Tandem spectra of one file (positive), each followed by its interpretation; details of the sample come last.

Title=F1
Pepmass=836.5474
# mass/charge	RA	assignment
91.056	7
97.099	8
135.112	8
155.014	9
171.124	8
184.072	100	C5H15NO4P+
185.079	23	C9H13O4+
203.175	7
207.999	35	C5H7NO6P+
209.134	8
219.133	8
265.184	8
281.293	9
313.250	8	C22H33O+
332.903	7
341.306	16	C21H41O3+
354.298	14	C21H40NO3+
356.230	8
398.271	10
410.183	8
451.151	8
575.504	9	C37H67O4+
576.510	9
577.518	19	C37H69O4+
606.548	8
624.523	8
649.604	13
651.530	38
652.530	27
652.609	12
653.546	36
654.551	23
654.614	12
655.571	18
777.588	9
833.492	11
-> C46H79NO10P+; most likely C46H78NO10P as [M+H]+. No structure assigned. Class: Glycerophospholipids. A better scan would help confirm this. It comes off at 774 s.

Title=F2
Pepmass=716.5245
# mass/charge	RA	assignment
95.082	13
98.988	11
101.071	8
109.100	11	C8H13+
123.114	11
125.000	15	C2H6O4P+
139.081	10
158.133	9
161.131	9	C12H17+
177.164	9	C13H21+
179.183	12
183.201	12
184.071	48	C5H15NO4P+
187.150	10
195.000	9
195.215	10
200.963	9
214.028	11
235.127	10
239.234	10
247.242	11	C18H31+
262.156	9
266.284	9	C18H36N+
282.276	11	C18H36NO+
313.271	12	C19H37O3+
329.253	9
338.276	13
360.192	9
441.702	9
519.488	9
541.476	10
575.501	100	C37H67O4+ loss of C2H8NO4P
576.501	77
577.512	40
581.753	9
714.502	9
-> Tentative composition C39H75NO8P+. Class: Glycerophospholipids. It comes off at 789 s.

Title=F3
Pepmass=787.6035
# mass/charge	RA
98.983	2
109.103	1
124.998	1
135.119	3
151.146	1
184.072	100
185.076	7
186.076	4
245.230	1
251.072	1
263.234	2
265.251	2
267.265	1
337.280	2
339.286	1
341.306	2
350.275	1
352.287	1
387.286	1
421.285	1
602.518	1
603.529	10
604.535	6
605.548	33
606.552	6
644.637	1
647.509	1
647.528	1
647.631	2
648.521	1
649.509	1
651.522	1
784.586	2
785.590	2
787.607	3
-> Tentative composition C44H85NO8P+. Class: Glycerophospholipids. What was isolated is the M+1 isotope of that ion. It comes off at 771 s.

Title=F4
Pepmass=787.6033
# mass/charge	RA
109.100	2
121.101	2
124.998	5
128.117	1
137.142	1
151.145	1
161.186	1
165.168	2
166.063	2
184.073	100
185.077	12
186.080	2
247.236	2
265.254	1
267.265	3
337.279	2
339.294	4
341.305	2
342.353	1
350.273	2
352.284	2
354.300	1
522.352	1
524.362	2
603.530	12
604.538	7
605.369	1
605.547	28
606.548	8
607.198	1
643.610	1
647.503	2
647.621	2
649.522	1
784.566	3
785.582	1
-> Ion formula C44H85NO8P+; adduct and structure open. Class: Glycerophospholipids. What was isolated is the M+1 isotope of that ion. It comes off at 769 s.

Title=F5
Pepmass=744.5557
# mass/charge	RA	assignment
104.100	7
138.062	7
144.068	8
157.084	6
159.118	6
163.150	9
184.072	100	C5H15NO4P+
185.077	6
194.982	7
198.056	7
200.053	8
228.100	6
253.097	7	C13H18O3P+
263.240	10
264.271	6
265.249	6
266.277	6
268.275	8
284.077	7
288.995	7
313.270	8
385.270	10
415.241	6
427.497	7
537.251	6
542.462	7
600.541	10	C36H75NO3P+ loss of C5H4O5
601.516	19	C39H69O4+ loss of C2H10NO4P
602.504	7
603.531	23	C39H71O4+ loss of C2H8NO4P
604.540	16	C35H75NO4P+ loss of C6H4O4
605.548	28	C39H73O4+ loss of C2H6NO4P
606.560	11
670.881	6
683.490	7
742.885	8
-> Tentative composition C41H79NO8P+. It comes off at 754 s.

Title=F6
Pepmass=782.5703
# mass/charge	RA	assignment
119.970	7
137.135	7
146.108	7
146.982	20
157.104	6
157.142	6
184.072	100	C5H15NO4P+
185.072	6
203.178	5	C15H23+
220.009	7
239.234	6
244.138	6
265.272	7
339.284	6
367.046	7
381.336	6	C24H45O3+
390.150	6
392.284	7
408.222	9
475.221	6
497.312	6
521.381	6
545.224	6
575.507	6
578.508	10
599.492	16
639.570	6	C43H75O3+ loss of CH6NO5P
642.556	6	C38H77NO4P+ loss of C6H4O4
671.877	6
721.463	6
722.499	9
723.504	10
724.481	10
779.968	6
780.566	12
782.568	15	C44H81NO8P+ (precursor)
-> Likely the lipid PC 36:4 (C44H80NO8P, [M+H]+). It comes off at 725 s.

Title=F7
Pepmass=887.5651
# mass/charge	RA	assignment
91.071	11
95.088	10
137.133	17	C10H17+
147.074	9
159.121	12
169.065	10	C12H9O+
177.159	10
184.075	10
185.089	10
189.124	10
203.178	20	C15H23+
283.018	39	C8H12O9P+
318.107	9
325.095	10	C19H18O3P+
341.306	32	C21H41O3+
395.064	11
524.125	10
577.116	12
588.971	10
589.203	10
603.523	12
622.054	17
626.518	16
627.535	100	C41H71O4+
628.539	41
629.547	15	C41H73O4+
630.545	12
642.128	12
669.084	10
836.892	13
846.958	13
849.015	10
865.939	11
873.110	10
884.059	9
885.541	10
-> C47H84O13P+; most likely C47H83O13P as [M+H]+. No structure assigned. Class: Glycerophospholipids. It comes off at 641 s.

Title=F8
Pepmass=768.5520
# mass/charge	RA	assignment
96.086	12
123.088	12
123.113	16
144.066	13	C6H10NO3+
146.980	12
149.133	23	C11H17+
163.148	11	C12H19+
168.058	12
184.072	100	C5H15NO4P+
185.077	15
185.135	14
186.078	34
195.002	42
203.087	12
204.083	17
215.180	12	C16H23+
229.196	12	C17H25+
299.001	14
313.284	12
323.304	12
337.268	14
341.306	36	C21H41O3+
367.157	14
395.315	16	C24H43O4+
452.166	13
515.256	11
577.513	15
580.537	17
625.510	35
626.525	26	C37H73NO4P+ loss of C6H6O4
627.533	57	C41H71O4+ loss of C2H8NO4P
628.537	30	C37H75NO4P+ loss of C6H4O4
629.546	19	C41H73O4+ loss of C2H6NO4P
709.508	16
721.490	12
766.565	15
-> Tentative composition C43H79NO8P+. Class: Glycerophospholipids. It comes off at 778 s.

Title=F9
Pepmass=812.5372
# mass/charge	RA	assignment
179.978	7
184.072	100	C5H15NO4P+
185.071	14
207.998	24	C5H7NO6P+
264.126	8
302.123	7	C13H20NO7+
336.983	7
341.303	9	C21H41O3+
355.303	7
384.140	9
419.184	7
451.126	8
451.244	7	C21H40O8P+
454.879	8
455.023	7
464.213	7
469.149	7
485.112	7
551.492	8
572.473	8
576.026	7
597.629	7
605.576	8
627.529	19
629.551	32	C41H73O4+ loss of C3H6NO6P
630.552	12
641.599	7
642.058	8
644.885	7
651.065	7
705.743	8
735.208	8
744.628	8
750.539	8	C43H77NO7P+ loss of CH2O3
792.200	7
812.528	13
-> Tentative composition C44H79NO10P+. It comes off at 684 s.

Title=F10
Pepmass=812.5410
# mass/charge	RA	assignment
104.115	4
120.965	5
124.998	9
136.121	4
140.115	3
143.080	3
146.985	8	C4H4O4P+
166.061	6	C5H13NO3P+
175.146	4
184.073	100	C5H15NO4P+
185.076	9
186.080	5
203.175	4
204.076	3
207.997	18
244.123	4
256.085	3
300.283	3
326.831	3
337.279	4
341.302	9	C21H41O3+
357.937	3
447.982	3
520.092	4
530.345	3
554.526	5	C38H68NO+
587.802	3
605.439	4
605.545	5
627.535	13	C41H71O4+ loss of C3H8NO6P
628.535	5
629.546	17	C41H73O4+ loss of C3H6NO6P
630.555	5
631.555	5
809.518	5
810.579	5
-> C44H79NO10P+; most likely C44H78NO10P as [M+H]+. No structure assigned. Class: Glycerophospholipids. It comes off at 728 s.

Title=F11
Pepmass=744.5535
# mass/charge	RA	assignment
104.109	8
110.068	8
111.878	6
138.059	8
144.060	6
157.099	6
184.074	100
210.113	6	C11H16NO3+
240.134	6	C9H23NO4P+
247.243	6	C18H31+
263.246	9
264.266	8	C18H34N+
265.250	7	C18H33O+
291.209	6
308.291	7
309.290	6
337.326	6
342.411	6
359.256	7	C23H35O3+
413.972	7
435.924	7
447.277	6
464.758	8
482.813	6
483.666	6
505.334	6
533.857	6
553.293	6
576.500	7	C36H66NO4+ loss of C5H13O4P
603.534	18	C39H71O4+ loss of C2H8NO4P
604.530	14	C38H70NO4+ loss of C3H9O4P
605.461	6
605.540	12
606.544	14	C38H72NO4+ loss of C3H7O4P
607.566	7	C39H75O4+ loss of C2H4NO4P
625.384	8
-> Tentative composition C41H79NO8P+. Class: Glycerophospholipids. It comes off at 744 s.

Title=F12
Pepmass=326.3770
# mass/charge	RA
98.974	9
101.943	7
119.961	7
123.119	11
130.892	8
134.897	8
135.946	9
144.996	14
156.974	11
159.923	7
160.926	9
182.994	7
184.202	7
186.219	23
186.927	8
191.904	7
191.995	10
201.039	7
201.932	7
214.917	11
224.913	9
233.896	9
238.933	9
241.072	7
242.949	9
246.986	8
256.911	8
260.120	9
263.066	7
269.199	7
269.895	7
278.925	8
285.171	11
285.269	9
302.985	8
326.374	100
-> Tentative composition C22H48N+. It comes off at 641 s.

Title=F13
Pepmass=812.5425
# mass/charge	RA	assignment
113.089	4
124.996	3
183.210	4
183.992	4
184.073	100	C5H15NO4P+
185.078	6
199.145	4
206.088	4
207.999	18	C5H7NO6P+
264.266	4
267.271	5
330.102	4
347.227	3
348.122	4
361.134	3
363.312	4
364.207	4
383.208	4
392.079	3
445.013	5
458.166	3
550.638	4
555.543	5
590.740	3
603.525	4
605.559	4
607.556	4
627.541	9
628.528	7	C40H70NO4+ loss of C4H9O6P
628.684	3
629.548	16	C41H73O4+ loss of C3H6NO6P
659.605	4
725.537	5
757.620	4
809.560	5
809.632	5
-> Likely the lipid PS 38:4 (C44H78NO10P, [M+H]+). It comes off at 699 s.

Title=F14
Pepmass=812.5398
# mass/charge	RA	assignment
95.089	4
111.119	4
120.966	6
131.084	4
133.098	7
146.974	4
149.128	4
162.983	4
177.132	4
184.072	100	C5H15NO4P+
185.074	10
204.086	9	C8H14NO5+
207.995	30
254.194	4
259.142	5
265.249	5
267.266	8	C18H35O+
339.290	5	C21H39O3+
341.305	7	C21H41O3+
342.314	5	C24H40N+
360.162	4
372.208	4
374.877	4
376.273	7
545.554	4
606.551	4
616.215	4
622.044	4
627.529	19
628.529	11	C40H70NO4+ loss of C4H9O6P
629.547	15	C41H73O4+ loss of C3H6NO6P
630.550	5
635.409	5
664.315	4
808.612	5
810.610	6
-> C44H79NO10P+; most likely C44H78NO10P as [M+H]+. No structure assigned. It comes off at 718 s.

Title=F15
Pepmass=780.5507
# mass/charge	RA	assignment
107.088	1
109.103	2
124.114	2
125.000	2
135.119	2
145.099	2
146.981	22	C2H5NaO4P+
155.008	1
184.073	100
185.075	3
186.080	2
245.162	1
335.319	2
389.307	2
392.304	2
465.229	2
573.490	2
575.507	7
576.509	3
577.517	2
597.481	12
598.487	5
599.505	2
603.528	2
605.545	2
635.860	1
637.518	2
637.551	2
640.540	1
721.475	10	C39H71NaO8P+ loss of C3H9N
722.477	5
723.442	2
723.492	3
724.498	2
778.518	2
780.548	14	C42H80NNaO8P+ (precursor)
-> Tentative composition C42H80NNaO8P+. Class: Glycerophospholipids. It comes off at 788 s.

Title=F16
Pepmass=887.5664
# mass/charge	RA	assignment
54.063	8
98.110	8
109.100	18	C8H13+
121.025	7
127.051	8	C3H12O3P+
131.046	8
131.083	7
155.085	7	C12H11+
161.138	9
189.167	7
203.179	10	C15H23+
222.199	8
225.881	8
269.228	11
271.237	8
283.020	19
284.024	8
341.305	41	C21H41O3+
342.308	9
343.312	9
355.186	8	C15H32O7P+
375.039	8
555.650	8
570.336	7
574.269	8
619.099	8
625.518	10
626.509	11
627.532	100	C41H71O4+
628.533	33
629.541	27
630.551	10
649.725	8
781.770	8
843.497	7	C44H76O13P+ loss of C3H8
885.548	10
-> C47H84O13P+; most likely C47H83O13P as [M+H]+. No structure assigned. Class: Glycerophospholipids. It comes off at 678 s.

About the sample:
Source: Homo sapiens
Mass spectrometer: maXis
Material: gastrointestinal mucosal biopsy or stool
Method: aqueous extract, maXis
Project: Human dataset
